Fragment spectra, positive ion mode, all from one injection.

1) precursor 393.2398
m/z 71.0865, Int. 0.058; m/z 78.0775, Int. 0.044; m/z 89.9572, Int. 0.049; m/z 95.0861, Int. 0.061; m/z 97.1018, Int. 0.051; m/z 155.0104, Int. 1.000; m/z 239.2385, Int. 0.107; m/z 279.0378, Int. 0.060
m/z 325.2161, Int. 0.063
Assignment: Ion formula probably C19H38O6P+. (p = 0.71). It comes off at 1449 s.
Annotated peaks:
m/z 155.0104 C3H8O5P+
m/z 97.1018 C7H13+
m/z 95.0861 C7H11+
m/z 71.0865 C5H11+

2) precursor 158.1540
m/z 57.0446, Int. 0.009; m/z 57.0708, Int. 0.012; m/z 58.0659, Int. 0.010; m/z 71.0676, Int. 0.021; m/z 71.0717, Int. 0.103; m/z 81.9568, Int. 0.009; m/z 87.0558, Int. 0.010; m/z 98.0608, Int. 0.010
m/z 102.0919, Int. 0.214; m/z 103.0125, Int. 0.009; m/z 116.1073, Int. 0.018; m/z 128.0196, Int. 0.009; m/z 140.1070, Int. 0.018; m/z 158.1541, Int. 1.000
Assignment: Likely formula C9H19NO ([M+H]+, ion C9H20NO+). This scan alone may not settle the call. (p = 0.89). It comes off at 1455 s.
Annotated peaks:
m/z 158.1541 C9H20NO+ precursor
m/z 116.1073 C6H14NO+ (loss of C3H6)
m/z 102.0919 C5H12NO+ (loss of C4H8)
m/z 58.0659 C3H8N+ (loss of C6H12O)
m/z 57.0708 C4H9+ (loss of C5H11NO)
Structure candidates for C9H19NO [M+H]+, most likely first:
N,N-dibutylformamide, CCCCN(C=O)CCCC: 13%
N-tert-butyl-2,2-dimethylpropanamide, CC(C)(C)NC(=O)C(C)(C)C: 7%
not listed: 80%

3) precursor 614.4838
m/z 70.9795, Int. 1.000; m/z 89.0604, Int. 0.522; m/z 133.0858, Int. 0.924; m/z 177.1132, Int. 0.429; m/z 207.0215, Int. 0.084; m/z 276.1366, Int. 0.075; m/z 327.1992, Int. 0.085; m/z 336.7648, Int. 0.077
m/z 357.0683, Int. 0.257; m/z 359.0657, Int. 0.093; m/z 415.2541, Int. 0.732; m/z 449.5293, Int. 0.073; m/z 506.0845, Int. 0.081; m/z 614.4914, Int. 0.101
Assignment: Ion formula probably C31H68NO10+. (p = 0.57). It comes off at 1441 s.
Annotated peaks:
m/z 614.4914 C31H68NO10+ precursor
m/z 415.2541 C18H39O10+ (loss of C13H29N)
m/z 177.1132 C8H17O4+
m/z 133.0858 C6H13O3+
m/z 89.0604 C4H9O2+
Structure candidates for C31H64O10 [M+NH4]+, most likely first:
CCCCCCCCCCCCCOCCOCCOCCOCCOCCOCCOCCOCCOCCO: 13%
not listed: 87%

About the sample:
MS platform: Q Exactive
This injection: method: reverse phase LC, Q Exactive, positive mode; run type: standard; material: lipid standard mix
Title: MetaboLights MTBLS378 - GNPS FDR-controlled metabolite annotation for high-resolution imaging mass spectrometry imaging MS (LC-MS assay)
